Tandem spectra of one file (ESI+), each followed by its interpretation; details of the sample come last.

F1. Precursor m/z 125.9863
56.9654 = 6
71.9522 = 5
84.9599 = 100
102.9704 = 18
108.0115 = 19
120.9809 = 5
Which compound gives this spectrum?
Reads as inorganic or metal-containing ion. This scan alone may not settle the call. (p = 0.78). Observed at 104 s.

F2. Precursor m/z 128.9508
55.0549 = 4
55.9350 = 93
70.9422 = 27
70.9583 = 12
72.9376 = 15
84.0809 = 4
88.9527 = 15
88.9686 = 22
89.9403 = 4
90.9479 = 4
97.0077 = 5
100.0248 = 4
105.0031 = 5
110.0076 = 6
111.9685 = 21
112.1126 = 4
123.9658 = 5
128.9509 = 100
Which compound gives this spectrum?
Reads as inorganic or metal-containing ion. (p = 0.80). Observed at 104 s.

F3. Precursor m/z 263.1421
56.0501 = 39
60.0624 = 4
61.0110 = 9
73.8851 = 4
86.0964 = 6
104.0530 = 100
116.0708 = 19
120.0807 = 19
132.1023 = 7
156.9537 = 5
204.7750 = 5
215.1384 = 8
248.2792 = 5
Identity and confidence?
C11H23N2O3S+; most likely C11H22N2O3S as [M+H]+. No structure assigned. Class: Carboxylic acids and derivatives. (p = 0.96). Observed at 107 s.
Possible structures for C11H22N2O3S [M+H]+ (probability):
methionylisoleucine, CCC(C)C(NC(=O)C(N)CCSC)C(=O)O (30%)
Met-Leu, CSCCC(N)C(=O)NC(CC(C)C)C(=O)O (17%)
not listed (53%)
Peak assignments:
56.0501: C3H6N+
61.0110: C2H5S+
86.0964: C5H12N+
104.0530: C4H10NS+
116.0708: C5H10NO2+
120.0807: C8H10N+
132.1023: C6H14NO2+
215.1384: C10H19N2O3+ (loss of CH4S)

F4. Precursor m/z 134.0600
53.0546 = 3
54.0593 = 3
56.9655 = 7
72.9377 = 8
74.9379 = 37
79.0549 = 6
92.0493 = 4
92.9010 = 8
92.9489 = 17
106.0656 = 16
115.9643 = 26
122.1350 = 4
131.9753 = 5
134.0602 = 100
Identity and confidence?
Ion formula C8H8NO+; adduct and structure open. Observed at 107 s.

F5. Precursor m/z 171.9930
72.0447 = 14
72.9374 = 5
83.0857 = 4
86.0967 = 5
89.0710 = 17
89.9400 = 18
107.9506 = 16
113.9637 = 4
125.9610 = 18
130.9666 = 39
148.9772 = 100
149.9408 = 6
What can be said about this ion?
Reads as inorganic or metal-containing ion. (p = 0.80). Observed at 111 s.

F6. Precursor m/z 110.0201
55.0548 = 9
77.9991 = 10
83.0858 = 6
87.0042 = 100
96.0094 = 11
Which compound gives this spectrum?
Probably not a sample metabolite as such: magnesium adduct ion, MgC2H4N3O+. This scan alone may not settle the call. (p = 0.90). Observed at 112 s.

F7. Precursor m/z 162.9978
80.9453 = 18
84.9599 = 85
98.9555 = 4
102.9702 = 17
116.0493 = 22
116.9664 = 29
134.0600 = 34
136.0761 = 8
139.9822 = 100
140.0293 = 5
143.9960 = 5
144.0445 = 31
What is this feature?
Reads as inorganic or metal-containing ion. (p = 0.80). Observed at 114 s.

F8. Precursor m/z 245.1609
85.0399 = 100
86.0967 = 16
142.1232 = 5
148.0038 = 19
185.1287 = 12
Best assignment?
Candidate ion formulas, none certain: C10H21N4O3+ (67% of fragment height). Top candidate: [M+H]+ of C10H20N4O3. Under C10H21N4O3+: assigned ions: 185.1287 C9H17N2O2+, 142.1232 C8H16NO+, 86.0967 C5H12N+, 85.0399 C3H5N2O+. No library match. Observed at 117 s.

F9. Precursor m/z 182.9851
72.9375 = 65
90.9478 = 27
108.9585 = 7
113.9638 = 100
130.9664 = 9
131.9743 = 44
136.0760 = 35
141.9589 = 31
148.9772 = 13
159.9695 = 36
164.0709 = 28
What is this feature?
Reads as inorganic or metal-containing ion. (p = 0.80). Observed at 124 s.

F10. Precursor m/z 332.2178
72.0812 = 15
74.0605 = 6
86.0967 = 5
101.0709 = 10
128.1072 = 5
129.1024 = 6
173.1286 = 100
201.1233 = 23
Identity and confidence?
C15H30N3O5+; most likely C15H29N3O5 as [M+H]+. No structure assigned. Class: Carboxylic acids and derivatives. (p = 1.00). Observed at 125 s.
Possible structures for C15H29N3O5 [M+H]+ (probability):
Thr-Val-Leu, CC(C)CC(NC(=O)C(NC(=O)C(N)C(C)O)C(C)C)C(=O)O (21%)
Thr-Val-Ile, CCC(C)C(NC(=O)C(NC(=O)C(N)C(C)O)C(C)C)C(=O)O (9%)
not listed (70%)
Peak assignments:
72.0812: C4H10N+
74.0605: C3H8NO+
86.0967: C5H12N+
101.0709: C4H9N2O+
128.1072: C7H14NO+
129.1024: C6H13N2O+
173.1286: C8H17N2O2+
201.1233: C9H17N2O3+

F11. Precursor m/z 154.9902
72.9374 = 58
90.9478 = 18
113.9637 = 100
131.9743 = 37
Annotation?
Reads as inorganic or metal-containing ion. (p = 0.80). Observed at 125 s.

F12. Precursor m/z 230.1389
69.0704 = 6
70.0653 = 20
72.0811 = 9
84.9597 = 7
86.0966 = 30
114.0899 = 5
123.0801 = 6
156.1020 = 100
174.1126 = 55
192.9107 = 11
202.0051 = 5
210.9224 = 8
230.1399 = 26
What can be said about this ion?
Tentative composition C11H20NO4+. This ion alone may not settle the call. (p = 0.70). Observed at 127 s.
Peak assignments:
69.0704: C5H9+
70.0653: C4H8N+
72.0811: C4H10N+
86.0966: C5H12N+
123.0801: C8H11O+
156.1020: C8H14NO2+ (loss of C3H6O2)
174.1126: C8H16NO3+ (loss of C3H4O)
230.1399: C11H20NO4+ precursor

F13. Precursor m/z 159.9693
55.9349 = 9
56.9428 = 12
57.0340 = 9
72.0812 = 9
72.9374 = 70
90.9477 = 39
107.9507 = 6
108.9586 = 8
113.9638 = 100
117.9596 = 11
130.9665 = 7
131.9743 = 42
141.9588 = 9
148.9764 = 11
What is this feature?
Reads as inorganic or metal-containing ion. (p = 0.80). Observed at 128 s.

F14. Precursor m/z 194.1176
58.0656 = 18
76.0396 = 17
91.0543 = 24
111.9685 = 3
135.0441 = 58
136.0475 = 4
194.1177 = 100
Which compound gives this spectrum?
Tentatively (4-carboxyphenyl)methyl-trimethylazanium, C[N+](C)(C)Cc1ccc(C(=O)O)cc1 or a related isomer (C11H16NO2, [M]+). (p = 0.51). Observed at 130 s.
Possible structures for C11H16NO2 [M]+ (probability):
(4-carboxyphenyl)methyl-trimethylazanium, C[N+](C)(C)Cc1ccc(C(=O)O)cc1 (46%)
(3-carboxyphenyl)methyl-trimethylazanium, C[N+](C)(C)Cc1cccc(C(=O)O)c1 (6%)
not listed (48%)
Peak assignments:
58.0656: C3H8N+
76.0396: C2H6NO2+
91.0543: C7H7+
135.0441: C8H7O2+ (loss of C3H9N)
194.1177: C11H16NO2+ precursor

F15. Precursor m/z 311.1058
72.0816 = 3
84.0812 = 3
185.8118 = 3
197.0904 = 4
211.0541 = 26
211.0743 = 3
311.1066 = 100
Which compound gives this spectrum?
Low-mass fragments fit 84.0812 C5H10N+. Candidate ion formulas, none certain: C14H19N2O4S+ (62% of fragment height). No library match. Observed at 130 s.

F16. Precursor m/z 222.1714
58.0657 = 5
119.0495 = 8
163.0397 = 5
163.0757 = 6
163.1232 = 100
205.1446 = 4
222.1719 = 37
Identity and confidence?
C11H20N5+; most likely C11H19N5 as [M+H]+. No structure assigned. (p = 0.76). Observed at 130 s.
Peak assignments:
58.0657: C3H8N+
163.1232: C10H15N2+ (loss of CH5N3)
205.1446: C11H17N4+ (loss of NH3)
222.1719: C11H20N5+ precursor

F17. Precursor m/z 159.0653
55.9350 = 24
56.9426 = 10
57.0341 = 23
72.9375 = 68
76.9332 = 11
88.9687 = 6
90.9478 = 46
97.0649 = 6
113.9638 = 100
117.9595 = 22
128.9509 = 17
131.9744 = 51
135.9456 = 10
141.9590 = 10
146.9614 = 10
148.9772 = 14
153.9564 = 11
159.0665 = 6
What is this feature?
Tentative composition C7H11O4+. This spectrum alone may not be enough to confirm it. Much of the strong signal is not assigned to this ion. Observed at 131 s.

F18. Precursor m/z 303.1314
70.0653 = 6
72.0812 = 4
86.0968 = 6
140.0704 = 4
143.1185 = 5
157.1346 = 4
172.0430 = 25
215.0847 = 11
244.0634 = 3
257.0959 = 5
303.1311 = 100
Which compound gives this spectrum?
Ion formula C14H20N2NaO4+; adduct and structure open. This ion alone may not settle the call. Observed at 132 s.

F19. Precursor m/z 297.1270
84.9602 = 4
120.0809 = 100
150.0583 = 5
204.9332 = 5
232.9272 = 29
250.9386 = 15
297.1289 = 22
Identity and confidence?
Likely H-Phe-Met-OH, CSCCC(NC(=O)C(N)Cc1ccccc1)C(=O)O or a close isomer (C14H20N2O3S, [M+H]+). Class: Carboxylic acids and derivatives. (p = 0.73). Observed at 132 s.
Possible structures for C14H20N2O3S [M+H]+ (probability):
H-Phe-Met-OH, CSCCC(NC(=O)C(N)Cc1ccccc1)C(=O)O (73%)
not listed (27%)
Peak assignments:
120.0809: C8H10N+
150.0583: C5H12NO2S+
297.1289: C14H21N2O3S+ precursor

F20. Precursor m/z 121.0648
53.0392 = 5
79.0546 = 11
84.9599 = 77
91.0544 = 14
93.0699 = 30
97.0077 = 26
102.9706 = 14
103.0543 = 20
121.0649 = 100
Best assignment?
Ion formula C8H9O+; adduct and structure open. Observed at 133 s.

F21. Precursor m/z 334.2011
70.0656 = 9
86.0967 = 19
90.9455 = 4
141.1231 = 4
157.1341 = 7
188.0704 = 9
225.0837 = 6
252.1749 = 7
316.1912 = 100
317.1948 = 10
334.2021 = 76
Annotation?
Tentatively Drotebanol, COc1ccc2c(c1OC)C13CCN(C)C(C2)C1(O)CCC(O)C3 (C19H27NO4, [M+H]+). Class: Phenanthrenes and derivatives. (p = 0.57). Observed at 133 s.
Possible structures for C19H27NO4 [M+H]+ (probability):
Drotebanol, COc1ccc2c(c1OC)C13CCN(C)C(C2)C1(O)CCC(O)C3 (57%)
not listed (43%)
Peak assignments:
70.0656: C4H8N+
86.0967: C5H12N+
188.0704: C11H10NO2+
252.1749: C18H22N+ (loss of CH6O4)
316.1912: C19H26NO3+ (loss of H2O)
334.2021: C19H28NO4+ precursor

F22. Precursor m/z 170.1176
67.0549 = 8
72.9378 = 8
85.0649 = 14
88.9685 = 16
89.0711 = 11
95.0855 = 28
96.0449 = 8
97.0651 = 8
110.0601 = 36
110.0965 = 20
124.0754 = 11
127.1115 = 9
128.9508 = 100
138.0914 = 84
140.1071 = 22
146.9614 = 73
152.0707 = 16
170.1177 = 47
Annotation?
C9H16NO2+; most likely C9H15NO2 as [M+H]+. No structure assigned. Observed at 134 s.

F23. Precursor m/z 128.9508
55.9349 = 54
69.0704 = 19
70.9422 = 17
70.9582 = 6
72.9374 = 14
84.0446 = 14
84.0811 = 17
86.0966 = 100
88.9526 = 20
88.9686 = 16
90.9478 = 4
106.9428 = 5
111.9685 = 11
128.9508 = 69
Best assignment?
Reads as inorganic or metal-containing ion. (p = 0.80). Observed at 135 s.

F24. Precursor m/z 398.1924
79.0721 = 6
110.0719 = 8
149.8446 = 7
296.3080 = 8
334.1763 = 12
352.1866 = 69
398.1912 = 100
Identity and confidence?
Mass differences fit CH2O2 to 352.1866, CH2O2 + H2O to 334.1763. Candidate ion formulas, none certain: C18H28N3O7+ (65% of fragment height). Top candidate: [M+H]+ of C18H27N3O7. Under C18H28N3O7+: main product ions: 352.1866 C17H26N3O5+, 334.1763 C17H24N3O4+, 110.0719 C5H8N3+. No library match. Observed at 135 s.

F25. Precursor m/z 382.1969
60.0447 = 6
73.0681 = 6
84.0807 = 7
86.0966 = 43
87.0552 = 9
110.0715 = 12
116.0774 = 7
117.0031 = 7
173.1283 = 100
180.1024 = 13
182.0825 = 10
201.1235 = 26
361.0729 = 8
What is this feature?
Tentatively Ser-Leu-Tyr, CC(C)CC(NC(=O)C(N)CO)C(=O)NC(Cc1ccc(O)cc1)C(=O)O or a related isomer (C18H27N3O6, [M+H]+). Class: Polypeptides. (p = 0.52). Observed at 136 s.
Possible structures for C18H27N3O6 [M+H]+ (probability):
Ser-Ile-Tyr, CCC(C)C(NC(=O)C(N)CO)C(=O)NC(Cc1ccc(O)cc1)C(=O)O (7%)
Ser-Leu-Tyr, CC(C)CC(NC(=O)C(N)CO)C(=O)NC(Cc1ccc(O)cc1)C(=O)O (6%)
not listed (87%)
Peak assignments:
60.0447: C2H6NO+
84.0807: C5H10N+
86.0966: C5H12N+
87.0552: C3H7N2O+
110.0715: C5H8N3+
173.1283: C8H17N2O2+
180.1024: C10H14NO2+
201.1235: C9H17N2O3+

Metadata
Species: Rattus norvegicus
Instrument: Q Exactive
Preparation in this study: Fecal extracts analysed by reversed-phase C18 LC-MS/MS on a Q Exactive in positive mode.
Sample: setting: chronic disruption of rhythms; treatment: control diet; material: feces
Project: ONR Primary - Rat - fecal
